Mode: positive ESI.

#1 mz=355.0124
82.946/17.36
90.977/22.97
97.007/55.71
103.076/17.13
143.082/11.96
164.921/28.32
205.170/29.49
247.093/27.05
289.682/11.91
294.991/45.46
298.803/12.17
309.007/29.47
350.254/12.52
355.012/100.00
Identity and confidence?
Mass differences fit CH2O2 to 309.007, C2H4O2 to 294.991. Small ions: 143.082 C6H11N2O2+, 103.076 C5H11O2+. The spectrum may be mixed. tR 1984 s. CE 27.5.

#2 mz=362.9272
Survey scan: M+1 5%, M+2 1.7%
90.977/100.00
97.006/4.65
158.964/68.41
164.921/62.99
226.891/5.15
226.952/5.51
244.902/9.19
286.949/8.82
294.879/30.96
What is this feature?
Likely inorganic or metal-containing ion. tR 1985 s. CE 27.5.

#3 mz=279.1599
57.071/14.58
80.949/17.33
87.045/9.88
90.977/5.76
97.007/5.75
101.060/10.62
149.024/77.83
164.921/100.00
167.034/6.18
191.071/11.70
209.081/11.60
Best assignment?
Best ion formula, uncertain: C16H23O4+. Likely class: Benzene and substituted derivatives. The spectrum may be mixed. tR 1985 s. CE 27.5.
Candidates for C16H22O4 [M+H]+, with the chance of each: Diisobutyl phthalate, CC(C)COC(=O)c1ccccc1C(=O)OCC(C)C 13% | something else 87%
Annotated peaks: 57.071 = C4H9+ | 87.045 = C4H7O2+ | 101.060 = C5H9O2+ | 149.024 = C8H5O3+ | 167.034 = C8H7O4+ | 191.071 = C11H11O3+ | 209.081 = C11H13O4+

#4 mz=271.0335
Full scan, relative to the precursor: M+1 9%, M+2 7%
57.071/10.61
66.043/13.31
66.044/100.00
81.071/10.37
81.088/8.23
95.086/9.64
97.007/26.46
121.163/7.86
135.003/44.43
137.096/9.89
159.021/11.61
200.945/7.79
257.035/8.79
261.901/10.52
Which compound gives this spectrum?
Unassigned. tR 1985 s. CE 27.5.

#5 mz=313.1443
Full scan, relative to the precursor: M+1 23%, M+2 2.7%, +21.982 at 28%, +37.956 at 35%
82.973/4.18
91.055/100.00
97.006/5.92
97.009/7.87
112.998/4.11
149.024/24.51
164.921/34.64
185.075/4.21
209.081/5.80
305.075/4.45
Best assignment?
[M+H]+ of C19H20O4; probably Benzyl butyl phthalate, CCCCOC(=O)c1ccccc1C(=O)OCc1ccccc1 or a near isomer. This scan alone may not settle the call. tR 1986 s. CE 27.5.
Candidates for C19H20O4 [M+H]+, with the chance of each: Benzyl butyl phthalate, CCCCOC(=O)c1ccccc1C(=O)OCc1ccccc1 77% | something else 23%
Annotated peaks: 91.055 = C7H7+ | 149.024 = C8H5O3+ | 209.081 = C11H13O4+

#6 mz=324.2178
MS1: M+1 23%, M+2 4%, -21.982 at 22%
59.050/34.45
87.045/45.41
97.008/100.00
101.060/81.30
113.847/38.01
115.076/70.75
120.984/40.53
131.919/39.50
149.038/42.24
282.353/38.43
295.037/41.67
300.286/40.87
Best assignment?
The ion is C18H30NO4+. This scan alone may not settle the call. Some main peaks are unassigned, so the spectrum may be mixed. tR 1986 s. CE 27.5.

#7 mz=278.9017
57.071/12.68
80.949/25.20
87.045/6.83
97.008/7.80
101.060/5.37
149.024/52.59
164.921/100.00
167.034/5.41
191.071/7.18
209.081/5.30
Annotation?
Unknown. The spectrum may be mixed. tR 1986 s. CE 27.5.

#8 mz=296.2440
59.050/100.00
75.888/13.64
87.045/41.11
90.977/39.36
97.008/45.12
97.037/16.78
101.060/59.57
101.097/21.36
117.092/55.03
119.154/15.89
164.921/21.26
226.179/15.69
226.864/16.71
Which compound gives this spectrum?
Small ions: 87.045 C4H7O2+. The spectrum may be mixed. tR 1987 s. CE 27.5.

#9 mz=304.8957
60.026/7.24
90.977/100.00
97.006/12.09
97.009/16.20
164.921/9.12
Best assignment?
Likely inorganic or metal-containing ion. This scan alone may not settle the call. tR 1987 s. CE 27.5.

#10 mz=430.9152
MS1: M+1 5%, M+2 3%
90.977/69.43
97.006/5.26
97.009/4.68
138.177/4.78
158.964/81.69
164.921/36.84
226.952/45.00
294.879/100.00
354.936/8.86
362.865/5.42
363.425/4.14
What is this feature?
Likely salt cluster ion: C6H6O12Na7+. tR 1988 s. CE 27.5.

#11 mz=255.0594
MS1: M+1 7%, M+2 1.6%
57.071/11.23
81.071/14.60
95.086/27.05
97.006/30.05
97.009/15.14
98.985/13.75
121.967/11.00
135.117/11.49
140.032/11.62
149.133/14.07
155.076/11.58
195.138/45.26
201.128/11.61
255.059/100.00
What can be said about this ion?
Unassigned. tR 1988 s. CE 27.5.

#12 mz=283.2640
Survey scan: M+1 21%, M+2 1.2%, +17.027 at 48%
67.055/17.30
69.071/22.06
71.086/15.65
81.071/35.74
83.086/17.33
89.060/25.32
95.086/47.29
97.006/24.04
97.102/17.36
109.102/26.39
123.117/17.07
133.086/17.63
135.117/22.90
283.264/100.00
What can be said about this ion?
C18H35O2+; most likely C18H34O2 as [M+H]+. No structure assigned. tR 1989 s. CE 27.5.
Annotated peaks: 67.055 = C5H7+ | 69.071 = C5H9+ | 71.086 = C5H11+ | 81.071 = C6H9+ | 83.086 = C6H11+ | 95.086 = C7H11+ | 97.102 = C7H13+ | 109.102 = C8H13+ | 123.117 = C9H15+ | 135.117 = C10H15+ | 283.264 = C18H35O2+ (precursor)

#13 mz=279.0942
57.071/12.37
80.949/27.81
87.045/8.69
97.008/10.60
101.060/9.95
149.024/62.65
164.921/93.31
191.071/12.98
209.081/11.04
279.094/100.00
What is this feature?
Best ion formula, uncertain: C18H16OP+. Some main peaks are unassigned, so the spectrum may be mixed. The spectrum may be mixed. tR 1989 s. CE 27.5.

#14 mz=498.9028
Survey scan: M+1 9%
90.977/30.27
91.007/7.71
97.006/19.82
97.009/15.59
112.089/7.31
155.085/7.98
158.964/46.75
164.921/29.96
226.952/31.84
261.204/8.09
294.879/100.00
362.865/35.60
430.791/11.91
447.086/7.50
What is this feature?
Likely inorganic or metal-containing ion. tR 1989 s. CE 27.5.

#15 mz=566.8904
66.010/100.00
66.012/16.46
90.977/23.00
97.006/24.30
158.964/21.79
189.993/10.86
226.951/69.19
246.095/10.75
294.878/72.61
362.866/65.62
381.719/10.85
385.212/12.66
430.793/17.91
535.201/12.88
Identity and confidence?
Likely inorganic or metal-containing ion. This scan alone may not settle the call. The spectrum may be mixed. tR 1990 s. CE 27.5.

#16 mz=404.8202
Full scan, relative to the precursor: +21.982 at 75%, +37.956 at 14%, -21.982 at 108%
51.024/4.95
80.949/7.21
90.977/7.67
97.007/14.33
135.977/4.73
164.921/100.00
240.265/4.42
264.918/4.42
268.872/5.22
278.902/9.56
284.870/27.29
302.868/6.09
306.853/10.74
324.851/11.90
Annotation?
Likely inorganic or metal-containing ion. tR 1990 s. CE 27.5.

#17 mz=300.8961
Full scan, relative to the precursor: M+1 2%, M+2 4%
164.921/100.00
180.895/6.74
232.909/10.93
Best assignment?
Likely inorganic or metal-containing ion. tR 1990 s. CE 27.5.

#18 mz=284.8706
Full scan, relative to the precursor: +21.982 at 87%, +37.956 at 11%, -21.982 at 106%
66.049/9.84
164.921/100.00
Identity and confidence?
Likely inorganic or metal-containing ion. tR 1991 s. CE 27.5.

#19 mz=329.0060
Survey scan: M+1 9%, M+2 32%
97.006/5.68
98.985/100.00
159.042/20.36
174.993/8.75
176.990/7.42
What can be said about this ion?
Best ion formula, uncertain: C9H19Cl3O4P+. The selected precursor is its M+2 isotope peak. tR 1991 s. CE 27.5.

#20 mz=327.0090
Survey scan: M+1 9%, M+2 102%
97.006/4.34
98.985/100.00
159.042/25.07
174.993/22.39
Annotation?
Best ion formula, uncertain: C9H19Cl3O4P+. tR 1991 s. CE 27.5.

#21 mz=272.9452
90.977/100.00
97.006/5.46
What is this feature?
Likely inorganic or metal-containing ion. This scan alone may not settle the call. The spectrum may be mixed. tR 1991 s. CE 27.5.

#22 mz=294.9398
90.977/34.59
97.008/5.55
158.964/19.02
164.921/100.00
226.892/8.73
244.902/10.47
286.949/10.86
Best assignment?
Likely inorganic or metal-containing ion. This scan alone may not settle the call. The spectrum may be mixed. tR 1992 s. CE 27.5.

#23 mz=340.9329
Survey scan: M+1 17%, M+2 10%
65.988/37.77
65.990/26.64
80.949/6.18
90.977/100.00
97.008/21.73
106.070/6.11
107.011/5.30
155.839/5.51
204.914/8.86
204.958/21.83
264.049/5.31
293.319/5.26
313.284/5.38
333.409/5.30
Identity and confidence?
Likely inorganic or metal-containing ion. tR 1992 s. CE 27.5.

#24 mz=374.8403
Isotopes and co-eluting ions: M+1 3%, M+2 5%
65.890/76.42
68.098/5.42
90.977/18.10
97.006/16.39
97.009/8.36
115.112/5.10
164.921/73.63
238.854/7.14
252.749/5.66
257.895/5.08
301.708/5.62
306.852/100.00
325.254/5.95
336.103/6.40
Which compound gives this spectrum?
Likely inorganic or metal-containing ion. tR 1992 s. CE 27.5.

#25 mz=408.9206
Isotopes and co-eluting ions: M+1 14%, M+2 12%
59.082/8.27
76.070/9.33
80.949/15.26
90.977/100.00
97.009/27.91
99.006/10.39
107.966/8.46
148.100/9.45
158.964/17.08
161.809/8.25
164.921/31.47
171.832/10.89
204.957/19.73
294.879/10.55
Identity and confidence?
Likely inorganic or metal-containing ion. tR 1992 s. CE 27.5.

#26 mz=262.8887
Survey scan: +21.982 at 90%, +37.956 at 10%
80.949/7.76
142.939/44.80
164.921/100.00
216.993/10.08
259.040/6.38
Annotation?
Likely inorganic or metal-containing ion. tR 1993 s. CE 27.5.

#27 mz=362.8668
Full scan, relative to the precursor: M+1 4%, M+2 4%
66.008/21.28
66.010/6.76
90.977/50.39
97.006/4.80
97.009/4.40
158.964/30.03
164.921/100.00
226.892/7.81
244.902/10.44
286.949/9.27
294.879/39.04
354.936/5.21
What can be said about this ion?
Likely inorganic or metal-containing ion. tR 1993 s. CE 27.5.

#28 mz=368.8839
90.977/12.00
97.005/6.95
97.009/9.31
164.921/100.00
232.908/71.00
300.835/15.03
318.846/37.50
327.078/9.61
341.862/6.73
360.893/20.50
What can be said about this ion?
Likely inorganic or metal-containing ion. The spectrum may be mixed. tR 1994 s. CE 27.5.

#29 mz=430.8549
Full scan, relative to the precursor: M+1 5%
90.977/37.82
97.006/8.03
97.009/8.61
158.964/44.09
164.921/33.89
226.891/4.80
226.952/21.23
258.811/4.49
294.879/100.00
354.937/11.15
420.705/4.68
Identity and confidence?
Likely inorganic or metal-containing ion. tR 1994 s. CE 27.5.

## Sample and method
Organism or sample type: Homo sapiens
Mass spectrometer: Thermo Q Exactive Orbitrap
Material: Adipocyte spheroids
Strain: TERT-hWA
Treatment: adipogenic differentiation cocktail
Time: day 19
Method: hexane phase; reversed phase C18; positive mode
Extract: hexane phase
Project: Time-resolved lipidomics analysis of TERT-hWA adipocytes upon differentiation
